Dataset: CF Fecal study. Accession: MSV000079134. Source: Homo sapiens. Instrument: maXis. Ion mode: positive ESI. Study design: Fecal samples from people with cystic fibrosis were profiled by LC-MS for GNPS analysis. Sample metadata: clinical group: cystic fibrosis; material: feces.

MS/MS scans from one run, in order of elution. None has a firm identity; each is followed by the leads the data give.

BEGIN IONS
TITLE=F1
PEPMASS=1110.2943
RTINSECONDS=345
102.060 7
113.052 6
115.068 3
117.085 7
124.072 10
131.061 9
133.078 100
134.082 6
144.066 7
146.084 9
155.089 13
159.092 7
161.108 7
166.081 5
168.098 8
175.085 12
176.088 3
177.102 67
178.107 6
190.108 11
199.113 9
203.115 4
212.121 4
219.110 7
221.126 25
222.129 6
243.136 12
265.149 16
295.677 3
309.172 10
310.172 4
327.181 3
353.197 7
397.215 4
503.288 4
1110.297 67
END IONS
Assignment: Low-mass fragments fit 159.092 C10H11N2+, 144.066 C6H10NO3+.

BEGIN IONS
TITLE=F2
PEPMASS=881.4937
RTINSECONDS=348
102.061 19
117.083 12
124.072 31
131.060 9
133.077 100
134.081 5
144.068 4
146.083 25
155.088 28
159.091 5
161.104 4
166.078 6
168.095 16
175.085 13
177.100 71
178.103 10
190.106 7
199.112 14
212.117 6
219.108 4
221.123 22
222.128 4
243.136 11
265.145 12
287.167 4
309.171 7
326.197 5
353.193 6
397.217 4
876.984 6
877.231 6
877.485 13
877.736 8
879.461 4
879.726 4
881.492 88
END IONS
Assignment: Low-mass fragments fit 159.091 C10H11N2+.

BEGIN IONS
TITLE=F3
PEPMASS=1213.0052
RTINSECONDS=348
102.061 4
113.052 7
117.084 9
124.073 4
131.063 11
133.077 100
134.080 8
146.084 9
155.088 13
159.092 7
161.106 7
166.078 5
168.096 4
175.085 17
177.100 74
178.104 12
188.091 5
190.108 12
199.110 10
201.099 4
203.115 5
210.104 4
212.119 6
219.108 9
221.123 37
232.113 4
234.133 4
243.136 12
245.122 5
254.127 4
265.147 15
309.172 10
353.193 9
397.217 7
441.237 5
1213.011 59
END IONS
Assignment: Low-mass fragments fit 161.106 C10H13N2+, 159.092 C10H11N2+.

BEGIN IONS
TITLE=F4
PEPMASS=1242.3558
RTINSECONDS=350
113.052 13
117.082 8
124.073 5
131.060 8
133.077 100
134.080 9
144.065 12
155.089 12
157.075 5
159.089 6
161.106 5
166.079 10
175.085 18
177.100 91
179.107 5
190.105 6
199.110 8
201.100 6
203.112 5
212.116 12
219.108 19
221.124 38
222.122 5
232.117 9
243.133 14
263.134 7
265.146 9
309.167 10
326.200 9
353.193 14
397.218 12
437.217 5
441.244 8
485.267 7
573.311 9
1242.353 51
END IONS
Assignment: Low-mass fragments fit 144.065 C6H10NO3+.

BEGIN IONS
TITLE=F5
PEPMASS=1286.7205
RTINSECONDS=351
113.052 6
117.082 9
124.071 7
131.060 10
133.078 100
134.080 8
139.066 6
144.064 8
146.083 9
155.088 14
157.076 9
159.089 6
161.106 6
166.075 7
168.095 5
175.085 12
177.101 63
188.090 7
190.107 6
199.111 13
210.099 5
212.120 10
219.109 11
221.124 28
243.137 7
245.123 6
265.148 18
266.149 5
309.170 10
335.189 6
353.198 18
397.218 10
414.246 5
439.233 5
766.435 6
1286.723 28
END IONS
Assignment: Low-mass fragments fit 157.076 C10H9N2+.

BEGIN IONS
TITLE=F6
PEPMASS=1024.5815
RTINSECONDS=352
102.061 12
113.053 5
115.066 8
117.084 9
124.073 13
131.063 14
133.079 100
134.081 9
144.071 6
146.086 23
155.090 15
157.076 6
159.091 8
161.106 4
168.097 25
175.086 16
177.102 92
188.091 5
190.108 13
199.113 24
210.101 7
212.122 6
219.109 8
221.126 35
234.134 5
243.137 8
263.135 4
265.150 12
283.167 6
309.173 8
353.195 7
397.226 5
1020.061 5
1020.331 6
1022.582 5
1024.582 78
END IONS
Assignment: Low-mass fragments fit 159.091 C10H11N2+, 157.076 C10H9N2+.

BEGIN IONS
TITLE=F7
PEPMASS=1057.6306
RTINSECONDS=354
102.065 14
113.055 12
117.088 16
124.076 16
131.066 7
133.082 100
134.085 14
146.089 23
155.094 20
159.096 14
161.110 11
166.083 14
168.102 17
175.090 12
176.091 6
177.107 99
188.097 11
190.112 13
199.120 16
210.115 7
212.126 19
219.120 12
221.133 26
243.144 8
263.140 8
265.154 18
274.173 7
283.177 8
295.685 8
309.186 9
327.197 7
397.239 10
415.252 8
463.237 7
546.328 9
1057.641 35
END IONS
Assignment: Low-mass fragments fit 102.065 C3H8N3O+.

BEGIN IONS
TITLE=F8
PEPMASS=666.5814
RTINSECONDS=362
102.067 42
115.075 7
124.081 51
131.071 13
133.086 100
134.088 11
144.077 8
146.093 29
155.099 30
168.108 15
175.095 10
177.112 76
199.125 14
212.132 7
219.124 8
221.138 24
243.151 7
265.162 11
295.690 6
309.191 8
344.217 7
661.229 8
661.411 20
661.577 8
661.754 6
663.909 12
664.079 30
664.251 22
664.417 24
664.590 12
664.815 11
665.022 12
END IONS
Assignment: Not annotated.

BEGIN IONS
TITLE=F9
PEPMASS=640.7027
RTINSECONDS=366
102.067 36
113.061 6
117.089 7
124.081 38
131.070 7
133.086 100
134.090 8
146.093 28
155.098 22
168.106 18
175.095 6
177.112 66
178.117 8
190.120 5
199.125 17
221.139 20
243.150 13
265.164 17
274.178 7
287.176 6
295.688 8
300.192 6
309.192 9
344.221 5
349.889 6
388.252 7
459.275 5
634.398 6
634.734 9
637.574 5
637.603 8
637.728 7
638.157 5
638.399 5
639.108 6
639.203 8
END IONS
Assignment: Unassigned.

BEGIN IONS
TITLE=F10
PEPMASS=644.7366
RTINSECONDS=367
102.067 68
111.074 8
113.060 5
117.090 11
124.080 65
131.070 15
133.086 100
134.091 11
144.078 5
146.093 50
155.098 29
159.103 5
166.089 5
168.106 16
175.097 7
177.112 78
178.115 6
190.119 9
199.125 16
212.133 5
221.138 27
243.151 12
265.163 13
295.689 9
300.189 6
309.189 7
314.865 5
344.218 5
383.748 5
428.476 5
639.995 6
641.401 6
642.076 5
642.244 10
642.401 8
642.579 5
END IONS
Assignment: Low-mass fragments fit 113.060 C6H9O2+.

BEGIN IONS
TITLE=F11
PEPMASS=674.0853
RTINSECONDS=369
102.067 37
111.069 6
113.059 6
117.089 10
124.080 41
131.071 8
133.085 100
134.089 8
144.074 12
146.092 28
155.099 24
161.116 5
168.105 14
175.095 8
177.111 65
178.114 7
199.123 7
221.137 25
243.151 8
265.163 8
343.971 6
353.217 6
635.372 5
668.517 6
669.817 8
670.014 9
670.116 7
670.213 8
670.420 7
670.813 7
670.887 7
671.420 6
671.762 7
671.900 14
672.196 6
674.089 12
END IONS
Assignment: Unknown.

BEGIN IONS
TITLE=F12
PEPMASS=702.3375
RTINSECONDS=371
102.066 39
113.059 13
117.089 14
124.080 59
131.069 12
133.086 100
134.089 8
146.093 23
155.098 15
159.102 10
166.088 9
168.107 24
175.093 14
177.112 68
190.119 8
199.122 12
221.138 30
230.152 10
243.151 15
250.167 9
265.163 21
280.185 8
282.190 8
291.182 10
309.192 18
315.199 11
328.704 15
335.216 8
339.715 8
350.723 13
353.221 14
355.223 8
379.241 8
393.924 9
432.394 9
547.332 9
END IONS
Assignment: Tentative formulas, best first: C38H43F3N7O3+ 0.54; C40H46F2N3O6+ 0.46. The first would be C38H42F3N7O3 as [M+H]+. Under C38H43F3N7O3+: fragments: 282.190 C11H23F3N5+, 280.185 C17H24F2N+, 190.119 C7H16N3O3+, 166.088 C6H13FNO3+, 159.102 C8H15O3+, 102.066 C3H8N3O+.

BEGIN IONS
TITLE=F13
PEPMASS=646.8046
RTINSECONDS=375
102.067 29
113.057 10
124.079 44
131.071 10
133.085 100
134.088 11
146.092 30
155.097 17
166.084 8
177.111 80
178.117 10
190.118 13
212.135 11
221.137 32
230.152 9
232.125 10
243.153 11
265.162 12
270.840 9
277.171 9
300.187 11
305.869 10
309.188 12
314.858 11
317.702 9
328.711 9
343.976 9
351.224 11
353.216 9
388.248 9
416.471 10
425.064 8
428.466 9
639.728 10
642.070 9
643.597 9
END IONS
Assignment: No annotation.

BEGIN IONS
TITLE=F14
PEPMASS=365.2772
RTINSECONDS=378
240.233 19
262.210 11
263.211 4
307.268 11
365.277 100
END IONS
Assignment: Lauramidopropyl betaine, CCCCCCCCCCCC(=O)NCCC[N+](C)(C)CC(=O)[O-] or a close isomer (C19H38N2O3, [M+Na]+).

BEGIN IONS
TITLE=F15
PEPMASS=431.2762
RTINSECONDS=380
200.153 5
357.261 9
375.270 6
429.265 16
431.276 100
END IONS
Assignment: The ion is C24H40NaO5+. Another ion of the same compound would help confirm this.
